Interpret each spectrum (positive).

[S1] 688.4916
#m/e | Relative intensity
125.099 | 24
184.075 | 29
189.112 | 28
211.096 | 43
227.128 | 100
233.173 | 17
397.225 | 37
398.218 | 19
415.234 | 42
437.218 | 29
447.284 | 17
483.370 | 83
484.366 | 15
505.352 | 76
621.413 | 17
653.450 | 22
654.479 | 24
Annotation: Ion formula probably C37H71NO8P+. Observed at 9.5 min.
Peak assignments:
653.450 C37H66O7P+ (loss of H2O + NH3)
447.284 C23H44O6P+
233.173 C12H25O4+
227.128 C12H19O4+
211.096 C11H15O4+
189.112 C9H17O4+

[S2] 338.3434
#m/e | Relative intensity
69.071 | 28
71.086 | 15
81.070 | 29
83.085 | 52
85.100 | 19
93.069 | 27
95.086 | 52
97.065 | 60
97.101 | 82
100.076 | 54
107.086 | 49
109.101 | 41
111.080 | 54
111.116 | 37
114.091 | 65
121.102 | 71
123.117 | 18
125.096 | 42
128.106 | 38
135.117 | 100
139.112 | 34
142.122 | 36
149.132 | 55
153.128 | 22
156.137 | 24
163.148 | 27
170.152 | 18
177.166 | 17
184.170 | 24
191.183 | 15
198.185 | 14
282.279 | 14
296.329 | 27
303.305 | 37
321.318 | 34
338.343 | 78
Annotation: A weak lead: FA 22:1 amide, C22H43NO, [M+H]+. (p = 0.98). Observed at 9.8 min.
Peak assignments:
338.343 precursor
321.318 C22H41O+ (loss of NH3)
303.305 C22H39+ (loss of H2O + NH3)
296.329 C20H42N+ (loss of C2H2O)
282.279 C18H36NO+ (loss of C4H8)
198.185 C12H24NO+ (loss of C10H20)
184.170 C11H22NO+ (loss of C11H22)
170.152 C10H20NO+ (loss of C12H24)
163.148 C12H19+ (loss of C10H25NO)
156.137 C9H18NO+ (loss of C13H26)
153.128 C10H17O+ (loss of C12H27N)
149.132 C11H17+ (loss of C11H27NO)
142.122 C8H16NO+ (loss of C14H28)
139.112 C9H15O+ (loss of C13H29N)
135.117 C10H15+
128.106 C7H14NO+
125.096 C8H13O+
123.117 C9H15+
121.102 C9H13+
114.091 C6H12NO+
111.116 C8H15+
111.080 C7H11O+
109.101 C8H13+
107.086 C8H11+
100.076 C5H10NO+
97.101 C7H13+
97.065 C6H9O+
95.086 C7H11+
93.069 C7H9+
85.100 C6H13+
83.085 C6H11+
81.070 C6H9+
71.086 C5H11+
69.071 C5H9+

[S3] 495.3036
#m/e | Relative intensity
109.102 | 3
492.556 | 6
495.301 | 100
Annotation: Ion formula probably C33H39N2O2+. A better scan would help confirm this. Observed at 9.8 min.

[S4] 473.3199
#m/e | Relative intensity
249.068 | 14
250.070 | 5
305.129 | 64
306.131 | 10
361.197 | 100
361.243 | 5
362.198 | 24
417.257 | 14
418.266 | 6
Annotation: Ion C29H46O3P+, likely [M+H]+ of C29H45O3P; structure open. Observed at 9.8 min.

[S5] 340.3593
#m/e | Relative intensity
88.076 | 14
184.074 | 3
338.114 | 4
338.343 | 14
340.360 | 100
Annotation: Ion formula probably C22H46NO+. A better scan would help confirm this. Observed at 10.0 min.

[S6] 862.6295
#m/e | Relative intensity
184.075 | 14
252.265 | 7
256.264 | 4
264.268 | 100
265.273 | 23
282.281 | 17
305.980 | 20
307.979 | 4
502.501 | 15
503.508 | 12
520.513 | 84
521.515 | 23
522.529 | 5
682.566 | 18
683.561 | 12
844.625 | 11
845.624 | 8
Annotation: A weak lead: Hex2Cer 34:1;O2, C46H87NO13, [M+H]+. (p = 0.61). Observed at 10.0 min.
Peak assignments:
683.561 C44H75O5+ (loss of C2H13NO8)
682.566 C40H76NO7+ (loss of C6H12O6)
522.529 C34H68NO2+
520.513 C34H66NO2+
502.501 C34H64NO+
282.281 C18H36NO+
264.268 C18H34N+
184.075 C12H10NO+

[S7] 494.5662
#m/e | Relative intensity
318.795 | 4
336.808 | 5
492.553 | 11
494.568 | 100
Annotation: Ion formula probably C34H72N+. Observed at 10.1 min.

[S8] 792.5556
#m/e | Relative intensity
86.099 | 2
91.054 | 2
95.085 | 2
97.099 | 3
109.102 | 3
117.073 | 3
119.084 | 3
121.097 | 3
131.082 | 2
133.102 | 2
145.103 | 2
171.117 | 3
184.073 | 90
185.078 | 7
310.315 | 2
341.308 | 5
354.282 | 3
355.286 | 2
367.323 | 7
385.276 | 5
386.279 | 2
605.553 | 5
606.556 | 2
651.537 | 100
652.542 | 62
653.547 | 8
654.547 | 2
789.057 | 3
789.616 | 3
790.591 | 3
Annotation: Ion formula probably C45H79NO8P+. A better scan would help confirm this. (p = 0.80). Observed at 10.1 min.
Peak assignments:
652.542 C39H75NO4P+ (loss of C6H4O4)
651.537 C43H71O4+ (loss of C2H8NO4P)
605.553 C39H73O4+ (loss of C6H6NO4P)
385.276 C25H37O3+

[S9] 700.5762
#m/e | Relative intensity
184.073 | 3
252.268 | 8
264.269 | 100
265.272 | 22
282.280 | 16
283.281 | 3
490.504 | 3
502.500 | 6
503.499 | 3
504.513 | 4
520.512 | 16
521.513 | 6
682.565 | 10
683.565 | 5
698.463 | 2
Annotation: A weak lead: HexCer 34:1;O2, C40H77NO8, [M+H]+. (p = 0.62). Observed at 10.5 min.
Peak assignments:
682.565 C40H76NO7+ (loss of H2O)
520.512 C34H66NO2+ (loss of C6H12O6)
502.500 C34H64NO+ (loss of C6H14O7)
282.280 C18H36NO+
264.269 C18H34N+
252.268 C17H34N+

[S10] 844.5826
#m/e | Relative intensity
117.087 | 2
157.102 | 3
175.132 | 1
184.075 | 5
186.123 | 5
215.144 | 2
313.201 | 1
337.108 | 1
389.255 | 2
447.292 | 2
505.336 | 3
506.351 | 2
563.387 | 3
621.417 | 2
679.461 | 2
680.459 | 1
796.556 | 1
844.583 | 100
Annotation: Ion formula probably C47H84NNaO8P+. This ion alone may not settle the call. (p = 0.62). Observed at 10.5 min.
Peak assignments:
844.583 precursor
796.556 C46H80NNaO6P+ (loss of CH4O2)
215.144 C15H19O+
186.123 C11H17NNa+
175.132 C9H19O3+
157.102 C12H13+

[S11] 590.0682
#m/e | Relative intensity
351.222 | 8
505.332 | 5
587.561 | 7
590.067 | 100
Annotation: Likely inorganic or metal-containing ion. A better scan would help confirm this. (p = 0.78). Observed at 10.7 min.

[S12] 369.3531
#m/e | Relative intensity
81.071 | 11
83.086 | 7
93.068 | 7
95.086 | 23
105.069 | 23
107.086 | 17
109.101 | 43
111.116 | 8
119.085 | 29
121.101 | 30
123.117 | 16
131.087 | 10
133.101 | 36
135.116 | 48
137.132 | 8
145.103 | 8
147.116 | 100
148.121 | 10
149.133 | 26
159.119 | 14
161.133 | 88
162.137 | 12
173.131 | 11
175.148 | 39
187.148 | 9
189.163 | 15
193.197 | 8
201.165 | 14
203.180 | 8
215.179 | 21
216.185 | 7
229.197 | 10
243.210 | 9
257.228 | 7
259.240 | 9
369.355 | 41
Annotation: Ion C27H45+, likely [M+H-2H2O]+ of C27H48O2; structure open. Class: Steroids and steroid derivatives. A better scan would help confirm this. (p = 0.75). Observed at 11.0 min.
Ranked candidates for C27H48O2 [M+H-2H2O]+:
5-beta-cholestan-3-beta,6-beta-diol, CC(C)CCCC(C)C1CCC2C3CC(O)C4CC(O)CCC4(C)C3CCC12C, p=0.10
CC(C)CCCC(C)C1CCC2C3CCC4CC(O)CC(O)C4(C)C3CCC12C, p=0.05
5beta-cholestane-3alpha,7alpha-diol, CC(C)CCCC(C)C1CCC2C3C(O)CC4CC(O)CCC4(C)C3CCC12C, p=0.04
5alpha-Hydroxycholesterol, CC(C)CCCC(C)C1CCC2C3CCC4(O)CC(O)CCC4(C)C3CCC12C, p=0.04
none of these, p=0.77
Peak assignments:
369.355 precursor
259.240 C19H31+ (loss of C8H14)
257.228 C19H29+ (loss of C8H16)
243.210 C18H27+ (loss of C9H18)
229.197 C17H25+ (loss of C10H20)
215.179 C16H23+ (loss of C11H22)
203.180 C15H23+ (loss of C12H22)
201.165 C15H21+ (loss of C12H24)
193.197 C14H25+ (loss of C13H20)
189.163 C14H21+ (loss of C13H24)
187.148 C14H19+ (loss of C13H26)
175.148 C13H19+ (loss of C14H26)
173.131 C13H17+ (loss of C14H28)
161.133 C12H17+
149.133 C11H17+
147.116 C11H15+
145.103 C11H13+
137.132 C10H17+
135.116 C10H15+
133.101 C10H13+
131.087 C10H11+
123.117 C9H15+
121.101 C9H13+
119.085 C9H11+
111.116 C8H15+
109.101 C8H13+
107.086 C8H11+
105.069 C8H9+
95.086 C7H11+
93.068 C7H9+
83.086 C6H11+
81.071 C6H9+

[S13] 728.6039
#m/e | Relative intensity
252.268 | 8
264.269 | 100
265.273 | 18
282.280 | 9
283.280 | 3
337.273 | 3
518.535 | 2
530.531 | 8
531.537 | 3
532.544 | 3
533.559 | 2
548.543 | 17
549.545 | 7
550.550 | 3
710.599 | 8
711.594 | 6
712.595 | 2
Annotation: A weak lead: HexCer 36:1;O2, C42H81NO8, [M+H]+. (p = 0.62). Observed at 11.0 min.
Peak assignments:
710.599 C42H80NO7+ (loss of H2O)
548.543 C36H70NO2+ (loss of C6H12O6)
530.531 C36H68NO+ (loss of C6H14O7)
282.280 C18H36NO+
264.269 C18H34N+
252.268 C17H34N+

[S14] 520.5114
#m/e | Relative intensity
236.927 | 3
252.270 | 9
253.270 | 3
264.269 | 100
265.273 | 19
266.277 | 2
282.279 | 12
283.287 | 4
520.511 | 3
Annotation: Likely the lipid Cer 34:1;O2 (C34H67NO3, [M+H-H2O]+). (p = 0.72). Observed at 11.4 min.
Peak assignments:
520.511 precursor
282.279 C18H36NO+
264.269 C18H34N+
252.270 C17H34N+

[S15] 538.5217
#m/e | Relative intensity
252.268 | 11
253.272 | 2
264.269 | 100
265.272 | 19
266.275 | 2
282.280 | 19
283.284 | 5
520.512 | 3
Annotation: Likely the lipid Cer 34:1;O2 (C34H67NO3, [M+H]+). (p = 0.79). Observed at 11.4 min.
Peak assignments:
282.280 C18H36NO+
264.269 C18H34N+
252.268 C17H34N+

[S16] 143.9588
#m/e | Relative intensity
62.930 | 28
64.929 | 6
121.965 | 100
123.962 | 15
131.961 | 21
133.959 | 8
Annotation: Likely inorganic or metal-containing ion. (p = 0.80). Observed at 11.7 min.

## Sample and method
Source given for the study: food metagenome
MS platform: maXis
Sample: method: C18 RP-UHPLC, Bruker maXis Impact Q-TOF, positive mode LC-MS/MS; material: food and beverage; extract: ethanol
Study: Global Foodomics dataset 3500
Keywords: food
Accession: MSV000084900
